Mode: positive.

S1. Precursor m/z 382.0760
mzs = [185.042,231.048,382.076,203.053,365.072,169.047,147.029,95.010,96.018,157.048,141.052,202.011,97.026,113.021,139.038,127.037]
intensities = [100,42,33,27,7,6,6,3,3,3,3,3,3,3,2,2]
assignment = ["C6H10NaO5+","C7H12NaO7+","C14H17NNaO10+ (precursor)","C6H12NaO6+","","C6H10NaO4+","C5H7O5+","","","","","","","","",""]
Annotation: C14H17NNaO10+; most likely C14H17NO10 as [M+Na]+. No structure assigned. This ion alone may not settle the call. Estimated probability 0.78. tR 53 s.

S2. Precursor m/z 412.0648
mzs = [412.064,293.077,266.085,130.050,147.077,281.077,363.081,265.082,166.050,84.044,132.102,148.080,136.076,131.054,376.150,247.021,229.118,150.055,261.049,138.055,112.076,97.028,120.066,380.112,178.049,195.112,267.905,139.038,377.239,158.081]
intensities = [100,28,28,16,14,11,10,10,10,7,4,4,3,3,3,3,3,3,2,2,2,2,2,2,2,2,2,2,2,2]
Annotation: Ion formula probably C15H19KNO10+. This ion alone may not settle the call. tR 39 s.

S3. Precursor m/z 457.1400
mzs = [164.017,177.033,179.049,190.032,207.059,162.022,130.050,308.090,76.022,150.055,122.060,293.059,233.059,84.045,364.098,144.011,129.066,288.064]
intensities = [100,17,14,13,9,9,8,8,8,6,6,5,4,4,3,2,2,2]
assignment = ["C8H6NOS+","","","C10H8NOS+","C10H11N2OS+","C5H8NO3S+","C5H8NO3+","C10H18N3O6S+","C2H6NS+","C8H8NO2+","C7H8NO+","C13H13N2O4S+","","","","","",""]
Annotation: Ion formula probably C18H25N4O8S+. Estimated probability 0.68. tR 44 s.
Candidates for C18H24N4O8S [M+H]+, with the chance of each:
  NC(CCC(=O)NC(CSC(Cc1ccc(O)cc1)=NO)C(=O)NCC(=O)O)C(=O)O, p=0.05
  NC(CCC(=O)NC(CSC(O)CC(=O)c1cccnc1)C(=O)NCC(=O)O)C(=O)O (in silico), p=0.05
  something else, p=0.90

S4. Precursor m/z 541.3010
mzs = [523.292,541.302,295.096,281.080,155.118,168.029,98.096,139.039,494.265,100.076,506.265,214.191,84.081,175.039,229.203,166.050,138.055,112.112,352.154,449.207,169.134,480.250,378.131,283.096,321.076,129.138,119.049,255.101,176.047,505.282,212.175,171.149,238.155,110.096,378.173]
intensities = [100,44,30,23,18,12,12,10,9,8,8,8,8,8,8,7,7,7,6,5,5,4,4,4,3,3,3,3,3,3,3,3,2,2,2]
assignment = ["C29H39N4O5+","C29H41N4O6+ (precursor)","C18H15O4+","C17H13O4+","C8H15N2O+","C7H6NO4+","C6H12N+","C7H7O3+","C28H36N3O5+","C5H10NO+","C29H36N3O5+","C11H24N3O+","C5H10N+","C10H7O3+","C11H25N4O+","C8H8NO3+","C7H8NO2+","C7H14N+","C21H22NO4+","C26H29N2O5+","C9H17N2O+","C27H34N3O5+","","","","","","","","","","","","",""]
Annotation: C29H41N4O6+; most likely C29H40N4O6 as [M+H]+. No structure assigned. Estimated probability 0.85. tR 39 s.

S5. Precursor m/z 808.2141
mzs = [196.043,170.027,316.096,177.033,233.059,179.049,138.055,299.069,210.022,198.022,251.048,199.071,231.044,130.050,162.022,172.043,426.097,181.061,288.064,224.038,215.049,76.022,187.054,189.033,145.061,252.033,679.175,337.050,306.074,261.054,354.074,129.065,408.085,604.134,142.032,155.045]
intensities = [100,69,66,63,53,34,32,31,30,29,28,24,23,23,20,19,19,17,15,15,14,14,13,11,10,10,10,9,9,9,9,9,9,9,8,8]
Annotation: By mass alone: 155.045 C6H7N2O3+, 145.061 C5H9N2O3+, 130.050 C5H8NO3+, 129.065 C5H9N2O2+. No confident formula. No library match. tR 36 s.

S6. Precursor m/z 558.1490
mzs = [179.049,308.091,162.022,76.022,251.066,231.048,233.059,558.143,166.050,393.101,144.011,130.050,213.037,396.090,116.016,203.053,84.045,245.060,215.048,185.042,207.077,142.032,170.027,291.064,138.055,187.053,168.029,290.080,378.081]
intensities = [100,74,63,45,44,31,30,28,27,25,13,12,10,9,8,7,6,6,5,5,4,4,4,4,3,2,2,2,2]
assignment = ["","","C5H8NO3S+","C2H6NS+","C11H11N2O5+","C13H11O2S+","","","C8H8NO3+","","C5H6NO2S+","C5H8NO3+","C13H9OS+","","C4H6NOS+","C12H11OS+","C4H6NO+","","","C12H9S+","C10H11N2O3+","C6H8NOS+","","","","","","",""]
Annotation: Ion formula probably C21H28N5O11S+. Estimated probability 0.56. tR 42 s.

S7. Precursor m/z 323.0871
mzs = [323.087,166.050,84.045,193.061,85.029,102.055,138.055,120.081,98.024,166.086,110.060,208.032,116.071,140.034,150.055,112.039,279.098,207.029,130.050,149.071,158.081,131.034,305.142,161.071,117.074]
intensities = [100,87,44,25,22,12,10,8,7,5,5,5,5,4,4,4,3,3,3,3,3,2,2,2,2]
assignment = ["C14H15N2O7+ (precursor)","C8H8NO3+","C4H6NO+","C9H9N2O3+","C4H5O2+","C4H8NO2+","C7H8NO2+","C8H10N+","C4H4NO2+","C9H12NO2+","C6H8NO+","","C5H10NO2+","C6H6NO3+","C8H8NO2+","C5H6NO2+","","","","","","","","",""]
Annotation: Ion formula probably C14H15N2O7+. This ion alone may not settle the call. Estimated probability 0.53. tR 40 s.

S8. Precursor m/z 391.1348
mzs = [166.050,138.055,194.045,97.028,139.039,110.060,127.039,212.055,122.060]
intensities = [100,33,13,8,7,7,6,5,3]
assignment = ["C8H8NO3+","C7H8NO2+","C9H8NO4+","C5H5O2+","C7H7O3+","C6H8NO+","C6H7O3+","C9H10NO5+",""]
Annotation: Tentatively DIMBOA + O-Hex, COc1ccc2c(c1)OC(OC1OC(CO)C(O)C(O)C1O)C(=O)N2O or a related isomer (C15H19NO10, [M+NH4]+). Estimated probability 0.63. tR 37 s.
Candidates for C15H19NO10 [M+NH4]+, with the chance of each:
  DIMBOA + O-Hex, COc1ccc2c(c1)OC(OC1OC(CO)C(O)C(O)C1O)C(=O)N2O, p=0.63
  COc1ccc2c(c1)OC(O)C(=O)N2OC1OC(CO)C(O)C(O)C1O, p=0.04
  something else, p=0.33

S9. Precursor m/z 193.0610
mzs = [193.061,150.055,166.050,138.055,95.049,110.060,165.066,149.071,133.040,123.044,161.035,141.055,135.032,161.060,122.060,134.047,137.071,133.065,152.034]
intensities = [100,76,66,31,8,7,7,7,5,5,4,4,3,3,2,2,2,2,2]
assignment = ["C9H9N2O3+ (precursor)","C8H8NO2+","C8H8NO3+","C7H8NO2+","C6H7O+","C6H8NO+","C8H9N2O2+","C8H9N2O+","C7H5N2O+","C7H7O2+","C8H5N2O2+","","","","","","","",""]
Annotation: C9H9N2O3+; most likely C9H8N2O3 as [M+H]+. No structure assigned. Estimated probability 0.86. tR 52 s.

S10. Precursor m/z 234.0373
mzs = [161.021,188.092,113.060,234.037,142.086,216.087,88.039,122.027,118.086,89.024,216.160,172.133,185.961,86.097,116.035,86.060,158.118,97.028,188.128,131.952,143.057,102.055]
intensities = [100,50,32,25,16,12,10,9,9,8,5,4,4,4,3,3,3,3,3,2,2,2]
assignment = ["C7H6NaO3+","","C6H9O2+","C9H9NNaO5+ (precursor)","","","C3H6NO2+","","","C3H5O3+","","","","","","","","","","","",""]
Annotation: Tentatively DIMBOA, COc1ccc2c(c1)OC(O)C(=O)N2O (C9H9NO5, [M+Na]+). This ion alone may not settle the call. Estimated probability 0.70. tR 44 s.

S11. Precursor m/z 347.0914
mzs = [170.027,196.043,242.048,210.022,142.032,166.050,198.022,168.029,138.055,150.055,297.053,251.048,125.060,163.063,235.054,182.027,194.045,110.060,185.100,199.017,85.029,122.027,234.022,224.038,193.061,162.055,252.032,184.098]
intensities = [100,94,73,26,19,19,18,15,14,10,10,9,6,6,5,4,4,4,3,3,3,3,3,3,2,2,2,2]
assignment = ["C7H8NO2S+","C9H10NO2S+","C10H12NO4S+","C9H8NO3S+","C6H8NOS+","C8H8NO3+","C8H8NO3S+","C7H6NO4+","C7H8NO2+","C8H8NO2+","C12H13N2O5S+","C11H11N2O3S+","C7H9O2+","","C11H11N2O2S+","C8H8NO2S+","","","","","","","","","","","",""]
Annotation: C13H19N2O7S+; most likely C13H18N2O7S as [M+H]+. No structure assigned. Estimated probability 0.85. tR 36 s.

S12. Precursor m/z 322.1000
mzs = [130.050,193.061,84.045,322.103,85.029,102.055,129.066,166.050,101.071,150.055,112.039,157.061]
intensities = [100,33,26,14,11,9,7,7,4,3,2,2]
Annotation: By mass alone: 130.050 C5H8NO3+, 129.066 C5H9N2O2+, 102.055 C4H8NO2+, 85.029 C4H5O2+, 84.045 C4H6NO+. Commonly read as 84.045 (glutamate or glutamine fragment), though other structures fit. Tentative formulas, best first: C12H17N3NaO6+ (score 0.14, explains 97%). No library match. tR 47 s.

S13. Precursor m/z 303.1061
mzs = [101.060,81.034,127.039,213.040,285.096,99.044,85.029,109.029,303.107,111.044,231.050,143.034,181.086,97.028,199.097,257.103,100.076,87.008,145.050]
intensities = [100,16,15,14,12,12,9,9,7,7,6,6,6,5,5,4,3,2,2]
assignment = ["C5H9O2+","C5H5O+","C6H7O3+","C9H9O6+","C13H17O7+","C5H7O2+","C4H5O2+","C6H5O2+","C13H19O8+ (precursor)","C6H7O2+","C9H11O7+","C6H7O4+","C10H13O3+","C5H5O2+","C10H15O4+","C12H17O6+","","",""]
Annotation: Ion formula probably C13H19O8+. This ion alone may not settle the call. Estimated probability 0.75. tR 43 s.

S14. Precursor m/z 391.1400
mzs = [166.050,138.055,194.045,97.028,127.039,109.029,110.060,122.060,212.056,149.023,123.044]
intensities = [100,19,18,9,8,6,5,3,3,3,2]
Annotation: Tentative formulas, best first: C21H19N4O4+ (score 0.57, explains 96%). Assuming C21H19N4O4+: peaks explained: 194.045 C9H8NO4+, 166.050 C8H8NO3+, 138.055 C7H8NO2+, 127.039 C6H7O3+, 110.060 C6H8NO+, 109.029 C6H5O2+, 97.028 C5H5O2+. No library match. tR 45 s.

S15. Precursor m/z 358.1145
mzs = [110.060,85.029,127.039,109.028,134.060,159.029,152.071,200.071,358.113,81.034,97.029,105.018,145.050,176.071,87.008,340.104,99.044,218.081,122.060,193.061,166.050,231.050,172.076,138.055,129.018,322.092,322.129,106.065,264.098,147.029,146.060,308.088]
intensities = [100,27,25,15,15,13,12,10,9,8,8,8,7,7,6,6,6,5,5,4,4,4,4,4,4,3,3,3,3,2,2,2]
assignment = ["C6H8NO+","C4H5O2+","C6H7O3+","C6H5O2+","C8H8NO+","C6H7O5+","C8H10NO2+","C12H10NO2+","C15H20NO9+ (precursor)","C5H5O+","C5H5O2+","C3H5O4+","C6H9O4+","C10H10NO2+","C3H3O3+","C15H18NO8+","C5H7O2+","C12H12NO3+","C7H8NO+","","C8H8NO3+","C9H11O7+","","","","","","","","","",""]
Annotation: Tentatively Nc1ccc(OC2OC(COC(=O)CC(=O)O)C(O)C(O)C2O)cc1 or a related isomer (C15H19NO9, [M+H]+). Estimated probability 0.59. tR 38 s.
Candidates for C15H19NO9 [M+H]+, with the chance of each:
  Nc1ccc(OC2OC(COC(=O)CC(=O)O)C(O)C(O)C2O)cc1, p=0.59
  something else, p=0.41

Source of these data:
Sample origin: Zea mays, Bacillus subtilis
MS platform: Q-Exactive
Study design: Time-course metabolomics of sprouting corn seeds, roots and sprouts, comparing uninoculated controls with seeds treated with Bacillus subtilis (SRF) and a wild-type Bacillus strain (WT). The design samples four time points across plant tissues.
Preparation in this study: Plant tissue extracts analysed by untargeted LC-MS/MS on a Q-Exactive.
Sample metadata: time: time point T4; material: sprout
Data set: Corn Time Laps II
Keywords: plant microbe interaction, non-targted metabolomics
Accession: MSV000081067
